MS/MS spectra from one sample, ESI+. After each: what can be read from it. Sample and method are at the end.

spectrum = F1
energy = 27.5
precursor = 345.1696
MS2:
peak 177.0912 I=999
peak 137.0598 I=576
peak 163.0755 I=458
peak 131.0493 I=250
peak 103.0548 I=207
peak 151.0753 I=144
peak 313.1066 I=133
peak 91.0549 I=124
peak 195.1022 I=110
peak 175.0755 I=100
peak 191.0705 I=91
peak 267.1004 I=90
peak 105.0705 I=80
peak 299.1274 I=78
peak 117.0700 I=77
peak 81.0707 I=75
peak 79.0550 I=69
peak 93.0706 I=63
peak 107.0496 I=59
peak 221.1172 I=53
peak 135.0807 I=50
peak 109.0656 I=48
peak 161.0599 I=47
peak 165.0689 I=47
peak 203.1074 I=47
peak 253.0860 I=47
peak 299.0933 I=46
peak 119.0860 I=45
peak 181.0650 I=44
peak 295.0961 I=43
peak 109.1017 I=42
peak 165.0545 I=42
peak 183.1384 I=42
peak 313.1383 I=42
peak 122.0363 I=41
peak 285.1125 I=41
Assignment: C20H25O5+; most likely C20H24O5 as [M+H]+. No structure assigned.
Assigned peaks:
  m/z 299.1274 C18H19O4+ loss of C2H6O
  m/z 285.1125 C17H17O4+ loss of C3H8O
  m/z 221.1172 C13H17O3+
  m/z 203.1074 C13H15O2+
  m/z 195.1022 C11H15O3+
  m/z 191.0705 C11H11O3+
  m/z 183.1384 C11H19O2+
  m/z 181.0650 C13H9O+
  m/z 177.0912 C11H13O2+
  m/z 175.0755 C11H11O2+
  m/z 165.0545 C9H9O3+
  m/z 163.0755 C10H11O2+
  m/z 161.0599 C10H9O2+
  m/z 151.0753 C9H11O2+
  m/z 137.0598 C8H9O2+
  m/z 135.0807 C9H11O+
  m/z 131.0493 C9H7O+
  m/z 119.0860 C9H11+
  m/z 117.0700 C9H9+
  m/z 109.1017 C8H13+
  m/z 109.0656 C7H9O+
  m/z 107.0496 C7H7O+
  m/z 105.0705 C8H9+
  m/z 103.0548 C8H7+
  m/z 93.0706 C7H9+
  m/z 91.0549 C7H7+
  m/z 81.0707 C6H9+
  m/z 79.0550 C6H7+

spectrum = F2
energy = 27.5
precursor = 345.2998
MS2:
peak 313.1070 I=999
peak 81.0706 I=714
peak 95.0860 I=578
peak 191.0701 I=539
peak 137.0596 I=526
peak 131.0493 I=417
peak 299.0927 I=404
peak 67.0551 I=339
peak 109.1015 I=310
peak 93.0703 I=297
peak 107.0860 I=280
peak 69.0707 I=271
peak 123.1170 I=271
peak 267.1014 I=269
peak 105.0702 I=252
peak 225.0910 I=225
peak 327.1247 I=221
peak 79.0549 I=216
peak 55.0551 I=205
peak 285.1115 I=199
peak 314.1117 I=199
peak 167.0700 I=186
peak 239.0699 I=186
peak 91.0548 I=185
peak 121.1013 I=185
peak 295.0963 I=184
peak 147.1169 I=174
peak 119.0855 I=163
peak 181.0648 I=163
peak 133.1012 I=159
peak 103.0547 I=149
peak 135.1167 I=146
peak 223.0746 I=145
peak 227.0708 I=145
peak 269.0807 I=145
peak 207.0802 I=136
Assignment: Best ion formula, uncertain: C20H41O4+. The call may need more than this one scan.

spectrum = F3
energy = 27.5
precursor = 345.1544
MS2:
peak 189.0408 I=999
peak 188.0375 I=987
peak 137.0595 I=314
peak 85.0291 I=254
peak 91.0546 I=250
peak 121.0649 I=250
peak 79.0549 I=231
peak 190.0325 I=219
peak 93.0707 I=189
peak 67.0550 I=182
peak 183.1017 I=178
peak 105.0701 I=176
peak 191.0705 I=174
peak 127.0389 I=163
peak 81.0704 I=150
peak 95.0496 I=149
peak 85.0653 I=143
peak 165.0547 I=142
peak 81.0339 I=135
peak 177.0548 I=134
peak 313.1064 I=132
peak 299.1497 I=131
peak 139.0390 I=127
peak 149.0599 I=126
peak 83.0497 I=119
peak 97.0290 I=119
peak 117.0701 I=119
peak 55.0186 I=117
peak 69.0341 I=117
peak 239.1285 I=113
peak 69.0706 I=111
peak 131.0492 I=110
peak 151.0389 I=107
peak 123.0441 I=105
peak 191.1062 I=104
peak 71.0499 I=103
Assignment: Best ion formula, uncertain: C16H25O8+.
Assigned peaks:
  m/z 299.1497 C15H23O6+ loss of CH2O2
  m/z 239.1285 C13H19O4+
  m/z 191.1062 C12H15O2+
  m/z 183.1017 C10H15O3+
  m/z 177.0548 C10H9O3+
  m/z 165.0547 C9H9O3+
  m/z 151.0389 C8H7O3+
  m/z 149.0599 C9H9O2+
  m/z 139.0390 C7H7O3+
  m/z 137.0595 C8H9O2+
  m/z 131.0492 C9H7O+
  m/z 127.0389 C6H7O3+
  m/z 123.0441 C7H7O2+
  m/z 121.0649 C8H9O+
  m/z 117.0701 C9H9+
  m/z 105.0701 C8H9+
  m/z 97.0290 C5H5O2+
  m/z 95.0496 C6H7O+
  m/z 93.0707 C7H9+
  m/z 91.0546 C7H7+
  m/z 85.0653 C5H9O+
  m/z 85.0291 C4H5O2+
  m/z 83.0497 C5H7O+
  m/z 81.0704 C6H9+
  m/z 81.0339 C5H5O+
  m/z 79.0549 C6H7+
  m/z 71.0499 C4H7O+
  m/z 69.0706 C5H9+
  m/z 69.0341 C4H5O+
  m/z 67.0550 C5H7+
  m/z 55.0186 C3H3O+

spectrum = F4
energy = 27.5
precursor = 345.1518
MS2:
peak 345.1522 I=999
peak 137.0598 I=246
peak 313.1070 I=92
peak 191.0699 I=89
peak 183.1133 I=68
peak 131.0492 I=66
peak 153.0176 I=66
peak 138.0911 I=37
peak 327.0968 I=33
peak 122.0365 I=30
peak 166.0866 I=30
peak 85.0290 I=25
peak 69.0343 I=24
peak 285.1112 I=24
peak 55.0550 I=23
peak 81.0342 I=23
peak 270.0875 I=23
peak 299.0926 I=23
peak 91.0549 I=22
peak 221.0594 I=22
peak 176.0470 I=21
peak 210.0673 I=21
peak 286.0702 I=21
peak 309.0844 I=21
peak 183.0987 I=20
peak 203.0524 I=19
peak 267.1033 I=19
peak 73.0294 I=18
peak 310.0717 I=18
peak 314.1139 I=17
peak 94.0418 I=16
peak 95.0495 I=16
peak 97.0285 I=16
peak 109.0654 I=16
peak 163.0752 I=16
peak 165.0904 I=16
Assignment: Fragments with one fitting formula: 166.0866 C9H12NO2+, 138.0911 C8H12NO+, 97.0285 C5H5O2+, 95.0495 C6H7O+, 85.0290 C4H5O2+. Formula: undetermined. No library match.

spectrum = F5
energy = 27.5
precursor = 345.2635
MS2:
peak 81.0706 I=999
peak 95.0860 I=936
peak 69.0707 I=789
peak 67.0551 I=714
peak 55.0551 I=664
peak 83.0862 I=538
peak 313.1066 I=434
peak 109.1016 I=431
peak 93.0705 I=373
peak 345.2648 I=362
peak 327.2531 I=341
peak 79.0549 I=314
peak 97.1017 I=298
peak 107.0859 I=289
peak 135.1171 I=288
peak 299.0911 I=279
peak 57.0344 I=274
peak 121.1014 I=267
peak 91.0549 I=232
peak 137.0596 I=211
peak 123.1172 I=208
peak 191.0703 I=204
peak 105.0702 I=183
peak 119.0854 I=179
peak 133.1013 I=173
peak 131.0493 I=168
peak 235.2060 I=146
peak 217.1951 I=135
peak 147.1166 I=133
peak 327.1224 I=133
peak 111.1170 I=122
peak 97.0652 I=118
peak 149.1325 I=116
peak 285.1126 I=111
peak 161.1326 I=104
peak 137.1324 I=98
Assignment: A weak lead: MG 16:1;O, C19H36O5, [M+H]+.
Assigned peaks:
  m/z 345.2648 C19H37O5+ (precursor)
  m/z 327.2531 C19H35O4+ loss of H2O
  m/z 235.2060 C16H27O+
  m/z 217.1951 C16H25+
  m/z 161.1326 C12H17+
  m/z 149.1325 C11H17+
  m/z 147.1166 C11H15+
  m/z 137.1324 C10H17+
  m/z 137.0596 C8H9O2+
  m/z 135.1171 C10H15+
  m/z 133.1013 C10H13+
  m/z 131.0493 C9H7O+
  m/z 123.1172 C9H15+
  m/z 121.1014 C9H13+
  m/z 119.0854 C9H11+
  m/z 111.1170 C8H15+
  m/z 109.1016 C8H13+
  m/z 107.0859 C8H11+
  m/z 105.0702 C8H9+
  m/z 97.1017 C7H13+
  m/z 97.0652 C6H9O+
  m/z 95.0860 C7H11+
  m/z 93.0705 C7H9+
  m/z 91.0549 C7H7+
  m/z 83.0862 C6H11+
  m/z 81.0706 C6H9+
  m/z 79.0549 C6H7+
  m/z 69.0707 C5H9+
  m/z 67.0551 C5H7+
  m/z 57.0344 C3H5O+
  m/z 55.0551 C4H7+

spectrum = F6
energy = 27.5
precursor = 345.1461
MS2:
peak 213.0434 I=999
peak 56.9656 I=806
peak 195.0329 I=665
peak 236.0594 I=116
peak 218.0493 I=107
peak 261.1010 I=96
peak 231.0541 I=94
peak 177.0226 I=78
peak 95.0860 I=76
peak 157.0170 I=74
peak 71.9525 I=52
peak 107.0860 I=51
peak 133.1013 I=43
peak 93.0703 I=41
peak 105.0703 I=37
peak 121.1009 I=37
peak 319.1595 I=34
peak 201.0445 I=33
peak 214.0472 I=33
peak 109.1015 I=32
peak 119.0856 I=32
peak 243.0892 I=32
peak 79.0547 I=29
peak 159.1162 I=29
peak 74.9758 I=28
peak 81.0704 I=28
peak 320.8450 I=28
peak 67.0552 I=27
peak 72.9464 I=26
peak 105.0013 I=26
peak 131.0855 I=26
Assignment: Fragments with one fitting formula: 107.0860 C8H11+, 95.0860 C7H11+. Formula: undetermined. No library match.

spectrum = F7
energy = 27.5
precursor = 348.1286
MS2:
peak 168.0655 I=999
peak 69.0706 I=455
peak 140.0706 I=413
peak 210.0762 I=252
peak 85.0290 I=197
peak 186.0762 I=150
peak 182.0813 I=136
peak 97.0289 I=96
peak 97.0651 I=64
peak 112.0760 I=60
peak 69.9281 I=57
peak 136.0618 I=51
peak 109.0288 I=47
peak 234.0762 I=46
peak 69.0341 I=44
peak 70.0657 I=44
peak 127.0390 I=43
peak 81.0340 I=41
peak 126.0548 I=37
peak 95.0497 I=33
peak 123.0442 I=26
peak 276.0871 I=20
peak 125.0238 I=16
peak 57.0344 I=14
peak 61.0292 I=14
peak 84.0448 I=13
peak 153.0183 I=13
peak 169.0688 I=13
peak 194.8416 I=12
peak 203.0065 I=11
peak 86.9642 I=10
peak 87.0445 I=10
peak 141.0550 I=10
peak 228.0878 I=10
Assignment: C14H22NO9+; most likely C14H21NO9 as [M+H]+. No structure assigned.
Assigned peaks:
  m/z 234.0762 C12H12NO4+
  m/z 210.0762 C10H12NO4+
  m/z 186.0762 C8H12NO4+
  m/z 182.0813 C9H12NO3+
  m/z 168.0655 C8H10NO3+
  m/z 140.0706 C7H10NO2+
  m/z 127.0390 C6H7O3+
  m/z 112.0760 C6H10NO+
  m/z 109.0288 C6H5O2+
  m/z 97.0651 C6H9O+
  m/z 97.0289 C5H5O2+
  m/z 85.0290 C4H5O2+
  m/z 81.0340 C5H5O+
  m/z 70.0657 C4H8N+
  m/z 69.0706 C5H9+
  m/z 69.0341 C4H5O+

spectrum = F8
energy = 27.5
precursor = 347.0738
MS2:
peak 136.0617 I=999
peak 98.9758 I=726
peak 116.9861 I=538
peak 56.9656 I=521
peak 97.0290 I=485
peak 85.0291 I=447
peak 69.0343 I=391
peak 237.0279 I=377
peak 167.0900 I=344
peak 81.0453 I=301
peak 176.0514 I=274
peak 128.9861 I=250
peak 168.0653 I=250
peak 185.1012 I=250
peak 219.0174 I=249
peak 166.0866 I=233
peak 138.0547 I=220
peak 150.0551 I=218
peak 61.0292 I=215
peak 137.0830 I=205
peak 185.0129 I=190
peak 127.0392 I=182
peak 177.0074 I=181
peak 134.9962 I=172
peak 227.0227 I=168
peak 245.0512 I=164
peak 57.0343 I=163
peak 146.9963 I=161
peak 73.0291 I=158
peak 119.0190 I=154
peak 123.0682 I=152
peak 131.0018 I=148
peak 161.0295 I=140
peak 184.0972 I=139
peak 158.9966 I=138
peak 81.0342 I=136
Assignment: Fragments with one fitting formula: 168.0653 C8H10NO3+, 166.0866 C9H12NO2+, 138.0547 C7H8NO2+, 136.0617 C5H6N5+, 127.0392 C6H7O3+, 97.0290 C5H5O2+, 81.0453 C4H5N2+. Possible markers: 136.0617 (protonated adenine). Formula: undetermined. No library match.

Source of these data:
Species named by the depositors: Triadica sebifera
Acquired on: Q Exactive
Project: Reference metabolome of Triadica sebifera, several tissues, redundant spectra removed
